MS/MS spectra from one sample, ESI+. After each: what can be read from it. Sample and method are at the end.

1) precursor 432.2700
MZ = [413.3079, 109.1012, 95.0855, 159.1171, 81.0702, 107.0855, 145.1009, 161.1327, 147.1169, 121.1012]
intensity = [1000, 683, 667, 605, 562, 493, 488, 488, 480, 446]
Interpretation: Low-mass fragments fit 161.1327 C12H17+, 159.1171 C12H15+, 147.1169 C11H15+, 145.1009 C11H13+, 121.1012 C9H13+, 109.1012 C8H13+, 107.0855 C8H11+, 95.0855 C7H11+, 81.0702 C6H9+. Retention time: 4.1 min.

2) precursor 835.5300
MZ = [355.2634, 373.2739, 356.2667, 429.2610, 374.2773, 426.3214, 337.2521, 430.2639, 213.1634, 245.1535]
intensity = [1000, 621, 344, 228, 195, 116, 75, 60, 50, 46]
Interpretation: Best ion formula, uncertain: C48H76NaO10+. This ion alone may not settle the call. Confidence 0.81. Retention time: 4.3 min.
Peaks: 213.1634 C16H21+; 245.1535 C16H21O2+

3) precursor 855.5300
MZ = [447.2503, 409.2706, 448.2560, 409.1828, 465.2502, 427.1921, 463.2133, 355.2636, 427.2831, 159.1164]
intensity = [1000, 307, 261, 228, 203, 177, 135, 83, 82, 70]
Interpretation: Low-mass fragments fit 159.1164 C12H15+. Retention time: 4.3 min.

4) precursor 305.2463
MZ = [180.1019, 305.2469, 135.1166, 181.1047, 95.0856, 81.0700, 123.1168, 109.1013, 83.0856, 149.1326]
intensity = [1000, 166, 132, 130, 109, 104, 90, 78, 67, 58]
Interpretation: Composition C20H33O2+; not identified further. Some main peaks are unassigned, so the spectrum may be mixed. Retention time: 4.4 min.

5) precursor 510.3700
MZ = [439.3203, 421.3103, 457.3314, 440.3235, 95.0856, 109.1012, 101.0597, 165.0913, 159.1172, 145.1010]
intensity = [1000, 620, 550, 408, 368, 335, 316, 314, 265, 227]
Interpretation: Tentative formulas, best first: C29H53NO4P+ 0.14. Low-mass fragments fit 159.1172 C12H15+, 145.1010 C11H13+, 109.1012 C8H13+, 95.0856 C7H11+. Retention time: 4.7 min.

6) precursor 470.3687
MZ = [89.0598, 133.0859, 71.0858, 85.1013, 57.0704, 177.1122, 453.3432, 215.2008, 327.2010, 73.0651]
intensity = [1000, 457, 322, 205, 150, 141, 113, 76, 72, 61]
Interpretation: Tentatively CCCCCCCCCOCCOCCOCCOCCOCCOCCOCCO or a related isomer (C23H48O8, [M+NH4]+). Class: Organooxygen compounds. Confidence 0.52. Retention time: 5.0 min.
Peaks: 57.0704 C4H9+; 71.0858 C5H11+; 73.0651 C4H9O+; 85.1013 C6H13+; 89.0598 C4H9O2+; 133.0859 C6H13O3+; 177.1122 C8H17O4+; 215.2008 C13H27O2+; 327.2010 C14H31O8+ (C9H21N lost); 453.3432 C23H49O8+ (NH3 lost)
Possible structures for C23H48O8 [M+NH4]+ (probability): 0.41 CCCCCCCCCOCCOCCOCCOCCOCCOCCOCCO; 0.03 CCC(C)CCCCCOCCOCCOCCOCCOCCOCCOCCO (in silico); 0.03 CC(C)CCCCCCOCCOCCOCCOCCOCCOCCOCCO (in silico); 0.53 none of these

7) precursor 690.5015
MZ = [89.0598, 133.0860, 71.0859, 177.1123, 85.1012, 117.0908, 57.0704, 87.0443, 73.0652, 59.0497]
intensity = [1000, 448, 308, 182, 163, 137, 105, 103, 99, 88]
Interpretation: [M+NH4]+ of C33H68O13; best candidate, uncertain: CCCCCCCCCOCCOCCOCCOCCOCCOCCOCCOCCOCCOCCOCCOCCO. Class: Organooxygen compounds. Confidence 0.52. Retention time: 5.1 min.
Peaks: 57.0704 C4H9+; 59.0497 C3H7O+; 71.0859 C5H11+; 73.0652 C4H9O+; 85.1012 C6H13+; 87.0443 C4H7O2+; 89.0598 C4H9O2+; 117.0908 C6H13O2+; 133.0860 C6H13O3+; 177.1123 C8H17O4+
Possible structures for C33H68O13 [M+NH4]+ (probability): 0.52 CCCCCCCCCOCCOCCOCCOCCOCCOCCOCCOCCOCCOCCOCCOCCO; 0.48 none of these

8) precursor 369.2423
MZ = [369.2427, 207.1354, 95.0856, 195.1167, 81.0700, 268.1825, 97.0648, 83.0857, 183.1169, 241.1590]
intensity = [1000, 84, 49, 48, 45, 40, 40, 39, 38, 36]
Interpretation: Best ion formula, uncertain: C24H33O3+. Confidence 0.74. Retention time: 5.1 min.
Peaks: 81.0700 C6H9+; 83.0857 C6H11+; 95.0856 C7H11+; 97.0648 C6H9O+; 183.1169 C14H15+ (C10H18O3 lost); 195.1167 C15H15+ (C9H18O3 lost); 241.1590 C17H21O+ (C7H12O2 lost); 268.1825 C19H24O+•; 369.2427 precursor

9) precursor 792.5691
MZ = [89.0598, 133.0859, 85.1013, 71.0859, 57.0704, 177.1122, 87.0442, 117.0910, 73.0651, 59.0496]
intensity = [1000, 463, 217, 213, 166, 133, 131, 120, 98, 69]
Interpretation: Likely CCCCCCCCCCOCCOCCOCCOCCOCCOCCOCCOCCOCCOCCOCCOCCOCCOCCO or a close isomer (C38H78O15, [M+NH4]+). Class: Organooxygen compounds. Confidence 0.71. Retention time: 5.2 min.
Peaks: 57.0704 C4H9+; 59.0496 C3H7O+; 71.0859 C5H11+; 73.0651 C4H9O+; 85.1013 C6H13+; 87.0442 C4H7O2+; 89.0598 C4H9O2+; 117.0910 C6H13O2+; 133.0859 C6H13O3+; 177.1122 C8H17O4+
Possible structures for C38H78O15 [M+NH4]+ (probability): 0.71 CCCCCCCCCCOCCOCCOCCOCCOCCOCCOCCOCCOCCOCCOCCOCCOCCOCCO; 0.29 none of these

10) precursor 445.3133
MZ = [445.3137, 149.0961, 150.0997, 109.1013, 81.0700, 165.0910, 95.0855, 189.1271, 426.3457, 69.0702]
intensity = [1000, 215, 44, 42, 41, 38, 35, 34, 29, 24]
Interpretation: Ion C22H46NaO7+, likely [M+Na]+ of C22H46O7; structure open. This ion alone may not settle the call. Confidence 0.80. Retention time: 5.2 min.
Peaks: 69.0702 C5H9+; 81.0700 C6H9+; 95.0855 C7H11+; 109.1013 C8H13+; 149.0961 C10H13O+; 165.0910 C10H13O2+; 189.1271 C13H17O+; 445.3137 precursor

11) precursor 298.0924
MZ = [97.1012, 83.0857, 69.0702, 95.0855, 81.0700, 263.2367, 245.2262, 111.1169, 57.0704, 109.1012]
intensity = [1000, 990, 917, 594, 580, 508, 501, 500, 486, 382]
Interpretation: Tentative formulas, best first: C13H16NO7+ 0.56. If right, neutral C13H15NO7, [M+H]+. Assuming C13H16NO7+: main product ions: 109.1012 C8H13+, 97.1012 C7H13+, 95.0855 C7H11+, 83.0857 C6H11+, 81.0700 C6H9+, 69.0702 C5H9+, 57.0704 C4H9+. Retention time: 5.2 min.

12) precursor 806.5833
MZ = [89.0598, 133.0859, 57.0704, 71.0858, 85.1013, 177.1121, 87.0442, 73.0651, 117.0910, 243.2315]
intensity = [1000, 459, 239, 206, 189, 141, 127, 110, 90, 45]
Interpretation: Tentatively CCCCCCCCCCCOCCOCCOCCOCCOCCOCCOCCOCCOCCOCCOCCOCCOCCOCCO or a related isomer (C39H80O15, [M+NH4]+). Class: Organooxygen compounds. Confidence 0.52. Retention time: 5.3 min.
Peaks: 57.0704 C4H9+; 71.0858 C5H11+; 73.0651 C4H9O+; 85.1013 C6H13+; 87.0442 C4H7O2+; 89.0598 C4H9O2+; 117.0910 C6H13O2+; 133.0859 C6H13O3+; 177.1121 C8H17O4+; 243.2315 C15H31O2+
Possible structures for C39H80O15 [M+NH4]+ (probability): 0.38 CCCCCCCCCCCOCCOCCOCCOCCOCCOCCOCCOCCOCCOCCOCCOCCOCCOCCO; 0.62 none of these

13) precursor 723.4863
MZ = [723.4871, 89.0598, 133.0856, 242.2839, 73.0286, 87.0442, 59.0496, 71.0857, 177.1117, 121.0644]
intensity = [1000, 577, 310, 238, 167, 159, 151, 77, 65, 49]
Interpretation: Tentatively CCCCCCCCCCCOCCOCCOCCOCCOCCOCCOCCOCCOCCOCCOCCOCCO or a related isomer (C35H72O13, [M+Na]+). Class: Organooxygen compounds. This ion alone may not settle the call. Confidence 0.58. Retention time: 5.3 min.
Peaks: 59.0496 C3H7O+; 71.0857 C5H11+; 73.0286 C3H5O2+; 87.0442 C4H7O2+; 89.0598 C4H9O2+; 121.0644 C8H9O+; 133.0856 C6H13O3+; 177.1117 C8H17O4+; 723.4871 precursor

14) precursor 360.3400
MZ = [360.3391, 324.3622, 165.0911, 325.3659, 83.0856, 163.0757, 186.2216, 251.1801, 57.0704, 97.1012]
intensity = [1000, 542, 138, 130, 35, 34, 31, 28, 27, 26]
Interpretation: Mass differences fit HCl to 324.3622. Low-mass fragments fit 83.0856 C6H11+. Retention time: 5.5 min.

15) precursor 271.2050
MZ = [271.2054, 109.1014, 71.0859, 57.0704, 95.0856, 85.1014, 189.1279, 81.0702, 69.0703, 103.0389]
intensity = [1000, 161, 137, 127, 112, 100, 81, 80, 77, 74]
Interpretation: Best ion formula, uncertain: C19H27O+. Confidence 0.52. Retention time: 5.5 min.
Peaks: 57.0704 C4H9+; 69.0703 C5H9+; 71.0859 C5H11+; 81.0702 C6H9+ (C13H18O lost); 85.1014 C6H13+ (C13H14O lost); 95.0856 C7H11+ (C12H16O lost); 109.1014 C8H13+ (C11H14O lost); 189.1279 C13H17O+ (C6H10 lost); 271.2054 precursor

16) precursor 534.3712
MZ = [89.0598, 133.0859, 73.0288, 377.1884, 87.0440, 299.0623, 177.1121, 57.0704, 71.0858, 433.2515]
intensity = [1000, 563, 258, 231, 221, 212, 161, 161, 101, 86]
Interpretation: Low-mass fragments fit 89.0598 C4H9O2+, 87.0440 C4H7O2+, 73.0288 C3H5O2+, 71.0858 C5H11+, 57.0704 C4H9+. Retention time: 5.8 min.

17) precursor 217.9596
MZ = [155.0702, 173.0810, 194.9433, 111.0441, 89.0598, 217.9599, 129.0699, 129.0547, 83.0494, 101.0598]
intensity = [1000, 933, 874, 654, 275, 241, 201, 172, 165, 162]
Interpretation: Unassigned. Retention time: 9.0 min.

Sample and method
Organism or sample type: Rattus norvegicus
Acquired on: Q Exactive
Sample: material: feces
Project: ONR RatStudy
Repository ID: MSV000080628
